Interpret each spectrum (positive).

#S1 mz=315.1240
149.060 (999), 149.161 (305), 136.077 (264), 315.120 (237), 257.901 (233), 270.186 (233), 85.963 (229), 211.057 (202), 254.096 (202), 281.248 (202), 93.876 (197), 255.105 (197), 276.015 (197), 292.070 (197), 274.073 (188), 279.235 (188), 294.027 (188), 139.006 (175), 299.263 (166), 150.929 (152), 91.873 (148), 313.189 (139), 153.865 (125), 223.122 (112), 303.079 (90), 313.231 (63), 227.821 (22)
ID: Best ion formula, uncertain: C18H19O5+. A better scan would help confirm this. Much of the strong signal is not assigned to this ion. RT = 6.9 min

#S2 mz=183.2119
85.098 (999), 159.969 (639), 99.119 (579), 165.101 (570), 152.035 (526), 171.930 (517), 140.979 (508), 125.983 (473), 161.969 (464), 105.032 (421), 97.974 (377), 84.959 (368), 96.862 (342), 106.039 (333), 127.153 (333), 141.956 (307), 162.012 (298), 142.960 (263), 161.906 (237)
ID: Best ion formula, uncertain: C13H27+. May be an in-source fragment. Much of the strong signal is not assigned to this ion. RT = 7.0 min

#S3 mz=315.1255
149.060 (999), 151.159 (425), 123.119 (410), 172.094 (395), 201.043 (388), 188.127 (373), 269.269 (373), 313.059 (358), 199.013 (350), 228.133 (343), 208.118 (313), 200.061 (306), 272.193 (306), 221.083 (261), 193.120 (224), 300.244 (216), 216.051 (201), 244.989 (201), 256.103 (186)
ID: Best ion formula, uncertain: C18H19O5+. A better scan would help confirm this. Much of the strong signal is not assigned to this ion. RT = 6.9 min

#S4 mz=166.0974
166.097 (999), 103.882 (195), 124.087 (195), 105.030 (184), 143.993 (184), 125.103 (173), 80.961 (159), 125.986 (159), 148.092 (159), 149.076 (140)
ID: Best ion formula, uncertain: C8H12N3O+. A better scan would help confirm this. Much of the strong signal is not assigned to this ion. RT = 6.8 min

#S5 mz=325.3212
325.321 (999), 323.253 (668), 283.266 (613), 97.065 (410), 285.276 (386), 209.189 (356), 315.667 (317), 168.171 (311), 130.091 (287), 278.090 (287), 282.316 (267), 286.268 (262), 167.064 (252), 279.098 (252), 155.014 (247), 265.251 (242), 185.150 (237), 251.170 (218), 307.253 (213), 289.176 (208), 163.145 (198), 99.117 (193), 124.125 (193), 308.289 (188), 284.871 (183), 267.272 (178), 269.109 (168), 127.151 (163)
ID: Neutral losses: HNCO to 282.316. Low-mass fragments fit 99.117 C7H15+. RT = 6.7 min

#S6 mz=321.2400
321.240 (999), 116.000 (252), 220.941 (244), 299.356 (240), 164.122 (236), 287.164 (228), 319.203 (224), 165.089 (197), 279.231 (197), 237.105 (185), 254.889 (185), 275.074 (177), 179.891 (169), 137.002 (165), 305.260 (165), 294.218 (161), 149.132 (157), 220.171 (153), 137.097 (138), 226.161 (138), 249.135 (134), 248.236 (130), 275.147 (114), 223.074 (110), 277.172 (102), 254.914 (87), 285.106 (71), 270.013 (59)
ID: Best ion formula, uncertain: C18H34NaO3+. Another ion of the same compound would help confirm this. Much of the strong signal is not assigned to this ion. RT = 6.7 min

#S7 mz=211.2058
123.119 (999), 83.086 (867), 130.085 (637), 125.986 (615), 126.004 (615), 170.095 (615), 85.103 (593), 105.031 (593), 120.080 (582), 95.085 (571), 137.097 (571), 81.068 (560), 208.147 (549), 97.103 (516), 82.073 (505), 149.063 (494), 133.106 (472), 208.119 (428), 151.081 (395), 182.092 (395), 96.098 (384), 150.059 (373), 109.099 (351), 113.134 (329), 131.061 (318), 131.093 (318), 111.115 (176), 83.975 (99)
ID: Low-mass fragments fit 113.134 C8H17+, 97.103 C7H13+, 85.103 C6H13+, 83.086 C6H11+. RT = 7.1 min

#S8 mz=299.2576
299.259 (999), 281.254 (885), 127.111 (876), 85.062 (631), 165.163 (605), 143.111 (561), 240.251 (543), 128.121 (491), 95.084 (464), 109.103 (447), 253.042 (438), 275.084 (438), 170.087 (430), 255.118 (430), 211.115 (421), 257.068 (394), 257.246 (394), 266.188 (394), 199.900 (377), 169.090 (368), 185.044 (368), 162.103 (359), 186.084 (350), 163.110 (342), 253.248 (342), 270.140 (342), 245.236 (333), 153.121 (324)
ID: Best ion formula, uncertain: C18H35O3+. Much of the strong signal is not assigned to this ion. RT = 6.7 min

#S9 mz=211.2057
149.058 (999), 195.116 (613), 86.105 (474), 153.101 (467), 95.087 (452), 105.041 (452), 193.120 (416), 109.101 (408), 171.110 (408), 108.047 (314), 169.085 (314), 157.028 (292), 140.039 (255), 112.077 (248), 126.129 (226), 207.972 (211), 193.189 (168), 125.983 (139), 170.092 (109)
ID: Best ion formula, uncertain: C14H27O+. A better scan would help confirm this. Much of the strong signal is not assigned to this ion. RT = 7.1 min

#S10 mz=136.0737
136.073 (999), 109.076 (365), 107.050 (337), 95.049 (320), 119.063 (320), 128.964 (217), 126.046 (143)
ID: Best ion formula, uncertain: C6H11NNaO+. Another ion of the same compound would help confirm this. RT = 7.0 min

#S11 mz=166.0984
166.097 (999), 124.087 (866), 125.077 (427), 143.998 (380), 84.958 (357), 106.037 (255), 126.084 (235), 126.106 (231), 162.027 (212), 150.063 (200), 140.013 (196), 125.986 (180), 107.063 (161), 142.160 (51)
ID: Best ion formula, uncertain: C8H12N3O+. A better scan would help confirm this. Much of the strong signal is not assigned to this ion. RT = 6.8 min

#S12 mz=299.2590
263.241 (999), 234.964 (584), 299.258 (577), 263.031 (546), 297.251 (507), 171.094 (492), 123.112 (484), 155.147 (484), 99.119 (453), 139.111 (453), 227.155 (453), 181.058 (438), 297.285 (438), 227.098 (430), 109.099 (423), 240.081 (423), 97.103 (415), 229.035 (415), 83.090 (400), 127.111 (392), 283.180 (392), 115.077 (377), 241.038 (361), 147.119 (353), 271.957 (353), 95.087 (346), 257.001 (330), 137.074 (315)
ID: Best ion formula, uncertain: C18H35O3+. Much of the strong signal is not assigned to this ion. RT = 6.9 min

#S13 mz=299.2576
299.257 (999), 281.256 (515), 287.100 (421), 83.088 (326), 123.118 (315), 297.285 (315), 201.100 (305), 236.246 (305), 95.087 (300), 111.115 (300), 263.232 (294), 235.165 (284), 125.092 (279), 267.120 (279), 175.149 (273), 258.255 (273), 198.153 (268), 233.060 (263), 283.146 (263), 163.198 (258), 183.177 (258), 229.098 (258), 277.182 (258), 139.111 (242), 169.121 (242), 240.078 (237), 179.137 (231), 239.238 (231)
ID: Best ion formula, uncertain: C18H35O3+. A better scan would help confirm this. Much of the strong signal is not assigned to this ion. RT = 6.7 min

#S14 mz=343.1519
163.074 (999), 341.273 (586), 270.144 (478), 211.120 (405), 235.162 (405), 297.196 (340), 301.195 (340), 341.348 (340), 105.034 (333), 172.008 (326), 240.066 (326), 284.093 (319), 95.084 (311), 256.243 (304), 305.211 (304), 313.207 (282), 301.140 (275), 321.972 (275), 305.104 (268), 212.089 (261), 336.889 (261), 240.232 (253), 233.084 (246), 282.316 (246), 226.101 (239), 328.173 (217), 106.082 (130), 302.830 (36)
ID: Best ion formula, uncertain: C20H23O5+. A better scan would help confirm this. Much of the strong signal is not assigned to this ion. RT = 6.8 min

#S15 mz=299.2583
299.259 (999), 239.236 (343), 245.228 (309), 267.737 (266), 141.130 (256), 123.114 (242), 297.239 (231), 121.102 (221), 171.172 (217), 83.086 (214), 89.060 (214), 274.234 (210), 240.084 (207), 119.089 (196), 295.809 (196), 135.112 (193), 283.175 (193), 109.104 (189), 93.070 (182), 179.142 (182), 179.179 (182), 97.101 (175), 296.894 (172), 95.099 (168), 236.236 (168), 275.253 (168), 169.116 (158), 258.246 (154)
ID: Best ion formula, uncertain: C18H35O3+. Much of the strong signal is not assigned to this ion. RT = 6.8 min

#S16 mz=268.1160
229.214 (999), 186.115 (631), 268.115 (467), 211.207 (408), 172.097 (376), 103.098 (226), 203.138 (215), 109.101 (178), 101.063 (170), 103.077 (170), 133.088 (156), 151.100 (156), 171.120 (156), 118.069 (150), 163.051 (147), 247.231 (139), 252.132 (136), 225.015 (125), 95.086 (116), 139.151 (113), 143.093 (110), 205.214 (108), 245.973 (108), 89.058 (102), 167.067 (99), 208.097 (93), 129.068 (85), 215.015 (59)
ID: Low-mass fragments fit 109.101 C8H13+, 103.098 C3H11N4+, 95.086 C7H11+. RT = 7.1 min

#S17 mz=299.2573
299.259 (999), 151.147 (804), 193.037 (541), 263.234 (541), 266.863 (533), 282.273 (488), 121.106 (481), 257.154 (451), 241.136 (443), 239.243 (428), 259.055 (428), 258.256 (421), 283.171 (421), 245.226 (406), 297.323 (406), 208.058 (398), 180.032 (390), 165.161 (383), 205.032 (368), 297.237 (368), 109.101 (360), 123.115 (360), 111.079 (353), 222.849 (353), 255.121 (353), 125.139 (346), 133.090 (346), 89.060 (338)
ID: Best ion formula, uncertain: C18H35O3+. Much of the strong signal is not assigned to this ion. RT = 6.7 min

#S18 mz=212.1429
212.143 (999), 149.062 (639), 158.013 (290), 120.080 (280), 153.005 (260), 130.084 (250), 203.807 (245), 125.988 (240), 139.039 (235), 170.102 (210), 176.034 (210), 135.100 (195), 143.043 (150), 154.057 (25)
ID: Best ion formula, uncertain: C15H18N+. A better scan would help confirm this. Much of the strong signal is not assigned to this ion. RT = 7.0 min

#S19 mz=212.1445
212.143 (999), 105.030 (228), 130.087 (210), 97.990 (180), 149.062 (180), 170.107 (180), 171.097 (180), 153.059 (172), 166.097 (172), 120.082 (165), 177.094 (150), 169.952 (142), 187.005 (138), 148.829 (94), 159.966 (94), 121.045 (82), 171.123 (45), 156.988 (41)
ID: Best ion formula, uncertain: C15H18N+. A better scan would help confirm this. RT = 6.8 min

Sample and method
Species: Homo sapiens
Mass spectrometer: maXis (Bruker Daltonics maXis series)
Preparation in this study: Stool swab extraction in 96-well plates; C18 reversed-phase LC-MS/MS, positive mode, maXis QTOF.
Material: human stool
Data set: High/Low Biomass Swab/Extraction Study - C18-LC-MS/MS - Positive polarity
Accession: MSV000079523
